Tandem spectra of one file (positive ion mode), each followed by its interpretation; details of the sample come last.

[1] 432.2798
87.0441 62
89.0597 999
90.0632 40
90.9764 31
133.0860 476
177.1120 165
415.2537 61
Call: Likely Nonaethylene glycol, OCCOCCOCCOCCOCCOCCOCCOCCOCCO (C18H38O10, [M+NH4]+). Likely class: Organooxygen compounds. Estimated probability 0.86. Elutes at 2.5 min.
Peak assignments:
  415.2537 = C18H39O10+ (loss of NH3)
  177.1120 = C8H17O4+ from *CCOCCOCCOCCO
  133.0860 = C6H13O3+ from *CCOCCOCCO
  89.0597 = C4H9O2+ from *CCOCCO
  87.0441 = C4H7O2+
Ranked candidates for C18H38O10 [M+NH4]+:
  0.86 Nonaethylene glycol, OCCOCCOCCOCCOCCOCCOCCOCCOCCO
  0.14 none of these

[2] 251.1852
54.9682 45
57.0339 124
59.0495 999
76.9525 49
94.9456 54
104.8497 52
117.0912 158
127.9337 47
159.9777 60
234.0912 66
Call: [M+H]+ of C12H26O5; best candidate, uncertain: Tetrapropylene glycol, CC(O)COC(C)COC(C)COC(C)CO. Likely class: Organooxygen compounds. Estimated probability 0.51. Elutes at 2.7 min.
Peak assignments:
  117.0912 = C6H13O2+
  59.0495 = C3H7O+
  57.0339 = C3H5O+
Ranked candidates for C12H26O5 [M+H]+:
  0.51 Tetrapropylene glycol, CC(O)COC(C)COC(C)COC(C)CO
  0.07 CC(O)COCC(C)OC(C)COCC(C)O
  0.06 1-[2-[2-(2-hydroxypropoxy)propoxy]propoxy]propan-2-ol, CC(O)COCC(C)OCC(C)OCC(C)O
  0.04 3-[3-[3-(3-hydroxypropoxy)propoxy]propoxy]propan-1-ol, OCCCOCCCOCCCOCCCO
  0.32 none of these

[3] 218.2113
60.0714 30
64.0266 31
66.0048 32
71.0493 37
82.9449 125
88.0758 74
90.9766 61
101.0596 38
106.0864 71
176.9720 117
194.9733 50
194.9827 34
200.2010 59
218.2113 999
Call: The ion is C12H28NO2+. Elutes at 3.0 min.

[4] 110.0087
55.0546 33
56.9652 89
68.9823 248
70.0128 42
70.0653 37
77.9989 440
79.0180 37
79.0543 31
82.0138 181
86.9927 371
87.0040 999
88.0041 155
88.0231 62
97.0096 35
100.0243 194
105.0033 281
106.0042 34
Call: Reads as magnesium adduct ion (MgC3H4NO2+). Estimated probability 0.96. Elutes at 2.7 min.

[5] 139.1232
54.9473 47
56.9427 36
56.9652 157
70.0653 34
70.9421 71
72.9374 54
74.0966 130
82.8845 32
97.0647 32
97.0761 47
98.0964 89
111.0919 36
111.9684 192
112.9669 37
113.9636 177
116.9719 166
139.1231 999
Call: Ion formula probably C8H15N2+. This spectrum alone may not be enough to confirm it. Elutes at 2.7 min.

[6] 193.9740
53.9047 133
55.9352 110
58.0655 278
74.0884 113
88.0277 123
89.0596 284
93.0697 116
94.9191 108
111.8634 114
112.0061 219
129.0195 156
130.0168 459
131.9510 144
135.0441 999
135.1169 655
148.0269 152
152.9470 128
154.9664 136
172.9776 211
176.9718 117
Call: Formula: undetermined. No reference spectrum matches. Elutes at 3.0 min.

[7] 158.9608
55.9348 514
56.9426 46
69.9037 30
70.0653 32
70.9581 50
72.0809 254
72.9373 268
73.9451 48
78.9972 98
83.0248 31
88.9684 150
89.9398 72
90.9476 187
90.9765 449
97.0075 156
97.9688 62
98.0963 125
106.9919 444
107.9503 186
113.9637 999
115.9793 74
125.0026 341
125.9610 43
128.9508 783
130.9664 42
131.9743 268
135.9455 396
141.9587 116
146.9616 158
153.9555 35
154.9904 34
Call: Reads as inorganic or metal-containing ion. Estimated probability 0.80. Elutes at 2.8 min.

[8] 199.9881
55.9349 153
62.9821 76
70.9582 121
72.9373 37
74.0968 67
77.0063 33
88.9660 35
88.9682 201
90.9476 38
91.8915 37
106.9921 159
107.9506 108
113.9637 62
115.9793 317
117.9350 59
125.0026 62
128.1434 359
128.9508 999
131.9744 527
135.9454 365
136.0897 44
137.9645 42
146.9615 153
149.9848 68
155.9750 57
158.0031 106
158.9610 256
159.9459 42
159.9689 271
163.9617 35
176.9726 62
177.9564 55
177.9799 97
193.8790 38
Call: Reads as inorganic or metal-containing ion. Estimated probability 0.80. Elutes at 2.5 min.

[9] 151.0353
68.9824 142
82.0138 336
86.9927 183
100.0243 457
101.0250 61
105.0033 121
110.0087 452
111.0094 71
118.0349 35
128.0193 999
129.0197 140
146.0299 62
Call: Reads as magnesium adduct ion (MgC5H7N2O2+). Estimated probability 0.79. Elutes at 2.5 min.

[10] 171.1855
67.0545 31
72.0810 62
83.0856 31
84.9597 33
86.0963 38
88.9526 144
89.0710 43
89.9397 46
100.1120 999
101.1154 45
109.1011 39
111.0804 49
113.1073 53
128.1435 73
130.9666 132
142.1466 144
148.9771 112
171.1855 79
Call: Ion C10H23N2+, likely [M+H]+ of C10H22N2; structure open. Estimated probability 0.87. Elutes at 2.7 min.
Peak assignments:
  171.1855 = C10H23N2+ (precursor)
  128.1435 = C8H18N+ (loss of C2H5N)
  113.1073 = C6H13N2+ (loss of C4H10)
  100.1120 = C6H14N+ (loss of C4H9N)
  72.0810 = C4H10N+ (loss of C6H13N)
Ranked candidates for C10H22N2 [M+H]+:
  0.17 N,N,N',N'-tetraethylethene-1,2-diamine, CCN(C=CN(CC)CC)CC
  0.83 none of these

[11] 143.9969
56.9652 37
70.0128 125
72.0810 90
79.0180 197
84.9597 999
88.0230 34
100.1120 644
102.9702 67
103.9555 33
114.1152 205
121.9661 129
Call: Reads as inorganic or metal-containing ion. This scan alone may not settle the call. Estimated probability 0.78. Elutes at 2.8 min.

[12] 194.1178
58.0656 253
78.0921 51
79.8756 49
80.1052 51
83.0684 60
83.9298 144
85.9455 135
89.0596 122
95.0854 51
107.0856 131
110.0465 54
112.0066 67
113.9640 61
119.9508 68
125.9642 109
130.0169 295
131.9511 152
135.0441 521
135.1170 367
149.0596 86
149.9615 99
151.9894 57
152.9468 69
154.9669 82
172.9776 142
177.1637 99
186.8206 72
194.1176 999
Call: Ion formula probably C11H16NO2+. Elutes at 3.0 min.

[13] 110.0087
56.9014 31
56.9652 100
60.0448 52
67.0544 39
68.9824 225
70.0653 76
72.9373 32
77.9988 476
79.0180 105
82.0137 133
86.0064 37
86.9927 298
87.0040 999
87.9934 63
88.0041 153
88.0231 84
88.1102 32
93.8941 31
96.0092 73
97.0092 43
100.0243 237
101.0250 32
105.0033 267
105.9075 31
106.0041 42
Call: Reads as magnesium adduct ion (MgC3H4NO2+). Estimated probability 0.94. Elutes at 3.0 min.

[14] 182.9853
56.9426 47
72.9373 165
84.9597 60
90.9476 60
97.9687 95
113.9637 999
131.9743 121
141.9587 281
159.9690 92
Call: Reads as inorganic or metal-containing ion. Estimated probability 0.80. Elutes at 2.8 min.

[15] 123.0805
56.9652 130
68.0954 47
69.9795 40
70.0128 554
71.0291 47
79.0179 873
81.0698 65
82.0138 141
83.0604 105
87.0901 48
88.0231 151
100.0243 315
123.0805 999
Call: Ion C8H11O+, likely [M+H]+ of C8H10O; structure open. Elutes at 3.0 min.

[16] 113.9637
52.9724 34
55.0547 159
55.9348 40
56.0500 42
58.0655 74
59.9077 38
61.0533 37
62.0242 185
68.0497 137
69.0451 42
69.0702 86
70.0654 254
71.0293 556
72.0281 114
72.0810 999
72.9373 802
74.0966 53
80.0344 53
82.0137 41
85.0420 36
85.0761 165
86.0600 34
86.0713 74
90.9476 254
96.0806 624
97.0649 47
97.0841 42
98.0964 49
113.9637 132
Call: Reads as iron adduct ion (FeC2H4NO+). This scan alone may not settle the call. Estimated probability 0.95. Elutes at 2.6 min.

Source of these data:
Instrument: Q Exactive
Run type: blank
Dataset: Mice GI lumen contents
Keywords: Metabolomics, Mice, Mice GI contents
